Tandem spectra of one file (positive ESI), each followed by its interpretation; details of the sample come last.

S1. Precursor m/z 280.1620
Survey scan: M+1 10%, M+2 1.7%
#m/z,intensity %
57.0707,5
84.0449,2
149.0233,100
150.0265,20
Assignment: Tentatively Dibutyl phthalate, CCCCOC(=O)c1ccccc1C(=O)OCCCC or a related isomer (C16H22O4, [M+H]+). Likely class: Benzene and substituted derivatives. The selected precursor is its M+1 isotope peak. Estimated probability 0.52. tR 723 s. CE 35.

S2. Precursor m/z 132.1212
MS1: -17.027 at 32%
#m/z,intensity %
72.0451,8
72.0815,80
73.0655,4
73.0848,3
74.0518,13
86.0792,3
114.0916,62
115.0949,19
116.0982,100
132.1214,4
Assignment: Ion formula C6H15N2O+; adduct and structure open. Likely class: Carboximidic acids and derivatives. The selected precursor is its M+1 isotope peak. Estimated probability 0.98. tR 720 s. CE 35.

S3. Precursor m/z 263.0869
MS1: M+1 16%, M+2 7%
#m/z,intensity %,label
57.0707,5,C4H9+
59.0500,15,C3H7O+
60.0534,3,
70.0295,20,C3H4NO+
70.0658,3,
71.0863,4,
74.0243,38,C2H4NO2+
84.0449,93,C4H6NO+
84.0814,12,C5H10N+
86.0064,11,
88.0398,60,C3H6NO2+
98.9847,5,
102.0552,16,C4H8NO2+
103.0756,5,C5H11O2+
116.0344,37,C4H6NO3+
129.1023,5,C6H13N2O+
130.0499,69,C5H8NO3+
130.0870,5,C6H12NO2+
132.0114,34,
134.0447,100,C4H8NO4+
147.1128,4,C6H15N2O2+
148.0601,19,C5H10NO4+
182.0447,10,C8H8NO4+
200.0552,21,C8H10NO5+
217.0815,9,
228.0502,3,
246.0603,11,
263.0875,15,precursor
Assignment: [M+H]+ of C9H14N2O7; best candidate, uncertain: Glutamylaspartate, NC(CCC(=O)NC(CC(=O)O)C(=O)O)C(=O)O. Likely class: Carboxylic acids and derivatives. Estimated probability 0.65. tR 725 s. CE 35.
Structure candidates for C9H14N2O7 [M+H]+, most likely first: Glutamylaspartate, NC(CCC(=O)NC(CC(=O)O)C(=O)O)C(=O)O 65%; not listed 35%

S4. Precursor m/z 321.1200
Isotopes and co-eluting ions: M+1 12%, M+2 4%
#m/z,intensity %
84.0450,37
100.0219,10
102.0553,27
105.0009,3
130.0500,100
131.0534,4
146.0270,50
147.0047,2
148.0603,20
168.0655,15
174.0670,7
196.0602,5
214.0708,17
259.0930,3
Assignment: Tentative composition C12H19N2O8+. The selected precursor is its M+2 isotope peak. Estimated probability 0.66. tR 711 s. CE 35.

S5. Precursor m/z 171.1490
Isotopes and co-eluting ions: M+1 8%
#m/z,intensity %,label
55.0550,7,C4H7+
69.0706,9,C5H9+
72.0451,59,C3H6NO+
83.0862,17,C6H11+
89.0714,79,C3H9N2O+
114.0913,2,
125.1073,32,C7H13N2+
126.0910,2,
142.0862,2,
153.1269,2,
154.0861,6,
155.1176,5,C8H15N2O+
171.1490,100,precursor
Assignment: Ion C9H19N2O+, likely [M+H]+ of C9H18N2O; structure open. Estimated probability 0.87. tR 717 s. CE 35.
Structure candidates for C9H18N2O [M+H]+, most likely first: 3-Cyclohexyl-1,1-dimethylurea, CN(C)C(=O)NC1CCCCC1 27%; not listed 73%

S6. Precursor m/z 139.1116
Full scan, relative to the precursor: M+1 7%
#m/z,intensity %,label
55.0188,3,C3H3O+
55.0551,5,C4H7+
56.9657,3,
57.0707,1,
69.0342,59,C4H5O+
69.0706,14,C5H9+
79.0549,3,C6H7+
81.0706,4,C6H9+
83.0497,25,C5H7O+
93.0704,12,C7H9+
95.0861,6,C7H11+
96.0812,3,
97.0652,8,C6H9O+
121.0284,2,
121.0650,2,
121.1014,16,C9H13+
139.1118,100,precursor
Assignment: [M+H]+ of C9H14O; best candidate, uncertain: Isophorone, CC1=CC(=O)CC(C)(C)C1. Likely class: Organooxygen compounds. Estimated probability 0.51. tR 717 s. CE 35.
Structure candidates for C9H14O [M+H]+, most likely first: Isophorone, CC1=CC(=O)CC(C)(C)C1 51%; 4-ethyl-3,4-dimethylcyclopent-2-en-1-one, CCC1(C)CC(=O)C=C1C 8%; 2-ethylidene-4,4-dimethylcyclopentan-1-one, CC=C1CC(C)(C)CC1=O 5%; 5-ethyl-3-methylcyclohex-2-en-1-one, CCC1CC(=O)C=C(C)C1 4%; 3,6-dimethylcyclohept-2-en-1-one, CC1=CC(=O)CC(C)CC1 4%; not listed 28%

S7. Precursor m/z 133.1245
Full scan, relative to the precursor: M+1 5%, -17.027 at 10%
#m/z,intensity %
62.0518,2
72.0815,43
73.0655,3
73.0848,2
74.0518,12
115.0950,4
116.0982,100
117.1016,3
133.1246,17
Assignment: Ion formula C6H15N2O+; adduct and structure open. The selected precursor is its M+2 isotope peak. tR 721 s. CE 35.

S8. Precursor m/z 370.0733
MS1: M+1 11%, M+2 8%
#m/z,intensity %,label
73.0474,3,
74.0066,4,
74.0243,25,C2H4NO2+
84.0449,26,C4H6NO+
88.0398,3,
91.0579,8,C4H11S+
120.0115,30,C3H6NO2S+
122.0271,44,C3H8NO2S+
129.0659,3,
130.0499,21,C5H8NO3+
151.9833,100,
152.0561,3,
153.9990,10,
154.0498,2,
177.9992,8,
186.0217,12,C7H8NO3S+
188.0377,3,
195.0256,13,
199.0712,7,C8H11N2O4+
231.0433,10,C8H11N2O4S+
232.0268,4,
241.0308,63,
242.0337,3,
249.0535,19,
251.0692,3,
285.0089,4,
307.0420,4,
Assignment: [M+H]+ of C11H19N3O7S2; best candidate, uncertain: NC(CCC(=O)NC(CSSCC(N)C(=O)O)C(=O)O)C(=O)O. Likely class: Carboxylic acids and derivatives. Estimated probability 0.51. tR 703 s. CE 35.
Structure candidates for C11H19N3O7S2 [M+H]+, most likely first: NC(CCC(=O)NC(CSSCC(N)C(=O)O)C(=O)O)C(=O)O 51%; not listed 49%

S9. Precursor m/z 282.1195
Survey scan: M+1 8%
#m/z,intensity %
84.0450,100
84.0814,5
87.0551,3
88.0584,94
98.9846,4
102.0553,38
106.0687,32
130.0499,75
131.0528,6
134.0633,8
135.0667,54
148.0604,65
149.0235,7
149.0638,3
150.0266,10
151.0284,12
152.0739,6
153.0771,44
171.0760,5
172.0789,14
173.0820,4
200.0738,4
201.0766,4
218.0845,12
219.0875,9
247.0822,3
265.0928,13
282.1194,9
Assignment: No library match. Formula: undetermined. Losses from the precursor: C5H7NO3 to 153.0771. Small ions: 153.0771 C6H9N4O+, 135.0667 C6H7N4+, 130.0499 C5H8NO3+, 102.0553 C4H8NO2+, 84.0450 C4H6NO+. Possible markers: 84.0450 (glutamate or glutamine fragment). tR 713 s. CE 35.

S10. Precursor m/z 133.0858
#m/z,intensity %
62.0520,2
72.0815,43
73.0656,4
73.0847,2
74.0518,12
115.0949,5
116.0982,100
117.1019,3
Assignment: Ion C6H13O3+, likely [M+H]+ of C6H12O3; structure open. Much of the strong signal is not assigned to this ion. The spectrum may be mixed. tR 714 s. CE 35.

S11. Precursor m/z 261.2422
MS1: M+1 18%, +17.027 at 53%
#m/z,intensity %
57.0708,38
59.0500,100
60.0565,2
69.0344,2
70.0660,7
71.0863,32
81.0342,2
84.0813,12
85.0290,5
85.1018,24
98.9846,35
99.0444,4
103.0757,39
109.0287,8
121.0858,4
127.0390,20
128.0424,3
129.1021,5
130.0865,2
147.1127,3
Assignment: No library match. Formula: undetermined. Small ions: 103.0757 C5H11O2+, 85.1018 C6H13+. tR 713 s. CE 35.

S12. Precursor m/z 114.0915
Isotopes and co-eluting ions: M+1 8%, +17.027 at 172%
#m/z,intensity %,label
55.0552,1,C4H7+
69.0706,4,C5H9+
72.0451,1,C3H6NO+
72.0814,2,C4H10N+
79.0549,4,C6H7+
96.0813,4,C6H10N+
97.0652,1,C6H9O+
114.0916,100,precursor
Assignment: Likely Caprolactam, OC1=NCCCCC1 (C6H11NO, [M+H]+). Estimated probability 0.70. tR 716 s. CE 35.
Structure candidates for C6H11NO [M+H]+, most likely first: Caprolactam, OC1=NCCCCC1 70%; not listed 30%

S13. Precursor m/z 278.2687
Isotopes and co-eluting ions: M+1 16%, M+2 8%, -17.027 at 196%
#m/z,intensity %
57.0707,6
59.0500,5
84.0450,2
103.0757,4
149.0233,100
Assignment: Ion formula C15H36NO3+; adduct and structure open. Another ion of the same compound would help confirm this. tR 727 s. CE 35.

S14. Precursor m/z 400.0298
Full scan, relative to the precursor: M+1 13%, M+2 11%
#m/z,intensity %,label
74.0066,4,
74.0243,4,
86.0064,19,C3H4NS+
88.0220,4,
102.0376,4,C4H8NS+
120.0115,11,C3H6NO2S+
122.0271,18,C3H8NO2S+
132.0114,100,C4H6NO2S+
133.0151,2,
146.0275,2,
148.0062,27,C4H6NO3S+
151.9834,19,
153.9990,6,
163.9832,4,
177.0330,6,C5H9N2O3S+
177.9991,17,
179.0491,2,
193.1337,8,C11H17N2O+
195.0254,4,
211.0208,3,
233.0046,2,
235.0204,10,C7H11N2O3S2+
237.0363,5,C7H13N2O3S2+
241.0309,18,
279.0105,29,C8H11N2O5S2+
281.0265,11,C8H13N2O5S2+
356.0404,2,
400.0286,2,precursor
Assignment: Ion C11H18N3O7S3+, likely [M+H]+ of C11H17N3O7S3; structure open. Estimated probability 0.83. tR 708 s. CE 35.
Structure candidates for C11H17N3O7S3 [M+H]+, most likely first: NC(CSSCC(NC(=O)C1CSC(C(=O)O)N1)C(=O)O)C(=O)O (in silico) 13%; NC(CSSCC(NC(=O)C1NC(C(=O)O)CS1)C(=O)O)C(=O)O (in silico) 3%; not listed 84%

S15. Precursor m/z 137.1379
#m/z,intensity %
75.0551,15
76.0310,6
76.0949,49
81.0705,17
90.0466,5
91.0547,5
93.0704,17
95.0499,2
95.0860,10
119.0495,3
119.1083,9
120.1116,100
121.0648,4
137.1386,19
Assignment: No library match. Formula: undetermined. Losses from the precursor: NH3 to 120.1116. tR 715 s. CE 35.

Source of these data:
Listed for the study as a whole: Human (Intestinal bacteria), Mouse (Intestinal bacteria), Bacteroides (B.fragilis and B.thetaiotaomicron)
MS platform: Thermo Q-Exactive HF
Treatment: 13C-labelled inulin tracer
Method: HILIC-HRMS
Time: 24 h
Material: microbial cells
This injection: sample source: Human feces
Data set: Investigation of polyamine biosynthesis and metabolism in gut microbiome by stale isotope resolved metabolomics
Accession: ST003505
